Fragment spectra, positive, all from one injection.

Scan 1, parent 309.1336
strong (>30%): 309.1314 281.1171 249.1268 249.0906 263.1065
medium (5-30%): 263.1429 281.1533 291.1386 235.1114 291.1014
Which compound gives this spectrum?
Ion formula C16H21O6+; adduct and structure open. This ion alone may not settle the call. tR 441 s.

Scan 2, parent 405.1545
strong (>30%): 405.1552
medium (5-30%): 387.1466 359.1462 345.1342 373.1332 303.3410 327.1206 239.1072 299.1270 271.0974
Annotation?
Ion C21H25O8+, likely [M+H]+ of C21H24O8; structure open. (p = 0.85). tR 442 s.
Peak formulas, by exact mass: 405.1552 precursor; 387.1466 C21H23O7+ (loss of H2O); 345.1342 C19H21O6+ (loss of C2H4O2); 271.0974 C16H15O4+ (loss of C5H10O4); 239.1072 C16H15O2+ (loss of C5H10O6)

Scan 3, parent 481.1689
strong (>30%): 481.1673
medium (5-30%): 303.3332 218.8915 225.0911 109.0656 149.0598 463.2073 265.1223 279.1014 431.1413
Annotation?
By mass alone: 109.0656 C7H9O+. No formula scored well. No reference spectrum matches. tR 443 s.

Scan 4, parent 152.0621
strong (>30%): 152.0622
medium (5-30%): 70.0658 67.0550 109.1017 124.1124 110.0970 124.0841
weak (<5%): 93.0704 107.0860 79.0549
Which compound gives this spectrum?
No formula scored well. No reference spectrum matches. tR 444 s.

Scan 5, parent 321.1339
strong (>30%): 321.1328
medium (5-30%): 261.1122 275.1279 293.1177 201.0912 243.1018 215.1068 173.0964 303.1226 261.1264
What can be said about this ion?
Ion C17H21O6+, likely [M+H]+ of C17H20O6; structure open. (p = 0.72). tR 445 s.
Peak formulas, by exact mass: 321.1328 precursor; 303.1226 C17H19O5+ (loss of H2O); 275.1279 C16H19O4+ (loss of CH2O2); 261.1122 C15H17O4+ (loss of C2H4O2); 243.1018 C15H15O3+ (loss of C2H6O3); 215.1068 C14H15O2+ (loss of C3H6O4); 201.0912 C13H13O2+ (loss of C4H8O4); 173.0964 C12H13O+ (loss of C5H8O5)

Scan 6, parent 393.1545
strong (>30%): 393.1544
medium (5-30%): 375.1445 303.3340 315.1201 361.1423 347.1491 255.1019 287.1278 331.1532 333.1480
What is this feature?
Ion C20H25O8+, likely [M+H]+ of C20H24O8; structure open. (p = 0.71). tR 445 s.
Peak formulas, by exact mass: 393.1544 precursor; 375.1445 C20H23O7+ (loss of H2O); 347.1491 C19H23O6+ (loss of CH2O2); 287.1278 C17H19O4+ (loss of C3H6O4); 255.1019 C16H15O3+ (loss of C4H10O5)
Ranked candidates for C20H24O8 [M+H]+: CC1C(=O)OC2CC34C5CC(C(C)(C)C)C36CC(=O)OC6OC4(C(=O)O5)C21O 8%; CC1C(=O)OC2C1C13OC4OC(=O)CC45C(C(C)(C)C)CC(OC1=O)C35C2O 4%; something else 88%

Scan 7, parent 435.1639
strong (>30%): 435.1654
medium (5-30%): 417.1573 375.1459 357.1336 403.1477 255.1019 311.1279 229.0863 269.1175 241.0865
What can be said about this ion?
Tentative composition C22H27O9+. A better scan would help confirm this. (p = 0.65). tR 447 s.
Peak formulas, by exact mass: 435.1654 precursor; 417.1573 C22H25O8+ (loss of H2O); 375.1459 C20H23O7+ (loss of C2H4O2); 357.1336 C20H21O6+ (loss of C2H6O3); 311.1279 C19H19O4+ (loss of C3H8O5); 269.1175 C17H17O3+ (loss of C5H10O6); 255.1019 C16H15O3+ (loss of C6H12O6); 241.0865 C15H13O3+ (loss of C7H14O6); 229.0863 C14H13O3+

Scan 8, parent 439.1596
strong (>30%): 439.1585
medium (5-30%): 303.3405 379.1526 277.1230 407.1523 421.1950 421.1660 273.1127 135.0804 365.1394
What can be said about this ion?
No formula scored well. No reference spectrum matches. tR 447 s.

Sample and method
Listed for the study as a whole: Synechococcus, environmental samples
Acquired on: Orbitrap QExactive HF
Preparation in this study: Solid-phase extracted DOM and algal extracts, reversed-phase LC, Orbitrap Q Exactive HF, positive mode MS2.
Material: marine DOM
Data set: DOM Interlab-LCMS 2021 - lab15
Tags: DOM, Interlab Study
